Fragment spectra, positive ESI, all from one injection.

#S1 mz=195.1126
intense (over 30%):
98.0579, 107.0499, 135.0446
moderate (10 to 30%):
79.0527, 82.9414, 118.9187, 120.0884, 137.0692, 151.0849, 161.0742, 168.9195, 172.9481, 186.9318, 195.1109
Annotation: Best ion formula, uncertain: C10H15N2O2+. Eluted at 129 s.

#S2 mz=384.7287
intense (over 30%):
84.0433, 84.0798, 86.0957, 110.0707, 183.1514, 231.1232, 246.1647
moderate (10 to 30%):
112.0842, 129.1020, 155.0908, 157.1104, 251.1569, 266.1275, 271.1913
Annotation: By mass alone: 129.1020 C6H13N2O+, 110.0707 C5H8N3+, 86.0957 C5H12N+. No confident formula. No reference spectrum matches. Eluted at 132 s.

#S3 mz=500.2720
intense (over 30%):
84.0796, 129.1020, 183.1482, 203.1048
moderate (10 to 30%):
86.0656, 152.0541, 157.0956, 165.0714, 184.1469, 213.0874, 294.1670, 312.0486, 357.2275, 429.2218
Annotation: By mass alone: 129.1020 C6H13N2O+. No confident formula. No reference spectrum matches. Eluted at 132 s.

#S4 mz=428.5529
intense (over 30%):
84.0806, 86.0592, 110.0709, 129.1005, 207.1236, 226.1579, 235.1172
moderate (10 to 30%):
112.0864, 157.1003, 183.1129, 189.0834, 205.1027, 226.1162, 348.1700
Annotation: By mass alone: 157.1003 C12H13+, 112.0864 C5H10N3+, 110.0709 C5H8N3+, 86.0592 C4H8NO+, 84.0806 C5H10N+. No confident formula. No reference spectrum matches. Eluted at 134 s.

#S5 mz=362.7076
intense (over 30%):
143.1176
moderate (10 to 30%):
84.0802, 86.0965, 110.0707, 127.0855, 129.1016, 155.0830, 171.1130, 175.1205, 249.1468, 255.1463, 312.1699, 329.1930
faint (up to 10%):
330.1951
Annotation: By mass alone: 143.1176 C7H15N2O+, 110.0707 C5H8N3+, 86.0965 C5H12N+, 84.0802 C5H10N+. No confident formula. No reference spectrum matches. Eluted at 134 s.

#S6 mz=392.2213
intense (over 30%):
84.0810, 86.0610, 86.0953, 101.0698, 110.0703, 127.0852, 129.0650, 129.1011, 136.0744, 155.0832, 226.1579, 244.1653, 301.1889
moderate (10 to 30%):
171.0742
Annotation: By mass alone: 129.0650 C5H9N2O2+, 110.0703 C5H8N3+, 84.0810 C5H10N+. No confident formula. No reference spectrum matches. Eluted at 137 s.

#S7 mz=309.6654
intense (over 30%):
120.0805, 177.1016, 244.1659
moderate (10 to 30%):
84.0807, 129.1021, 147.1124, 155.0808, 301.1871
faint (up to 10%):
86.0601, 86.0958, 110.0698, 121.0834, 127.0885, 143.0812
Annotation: By mass alone: 86.0958 C5H12N+, 86.0601 C4H8NO+, 84.0807 C5H10N+. No confident formula. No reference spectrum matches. Eluted at 137 s.

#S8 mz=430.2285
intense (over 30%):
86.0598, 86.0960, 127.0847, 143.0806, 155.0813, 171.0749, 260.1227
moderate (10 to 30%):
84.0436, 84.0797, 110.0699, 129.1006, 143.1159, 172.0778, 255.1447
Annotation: Best ion formula, uncertain: C18H32N5O7+. Eluted at 138 s.
Annotated peaks: 260.1227 C10H18N3O5+ | 255.1447 C11H19N4O3+ | 171.0749 C5H9N5O2+• | 155.0813 C7H11N2O2+ | 143.0806 C6H11N2O2+ | 86.0960 C5H12N+ | 86.0598 C4H8NO+ | 84.0797 C5H10N+ | 84.0436 C4H6NO+

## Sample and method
Organism: Cutibacterium acnes
Acquired on: maXis
This injection: method: polar C18 reverse phase, positive ESI, maXis Q-ToF; strain: Propionibacterium acnes SK137; medium: fecal culture medium with bile salts; material: bacterial culture; time: 72 h anaerobic incubation; extract: methanol
Data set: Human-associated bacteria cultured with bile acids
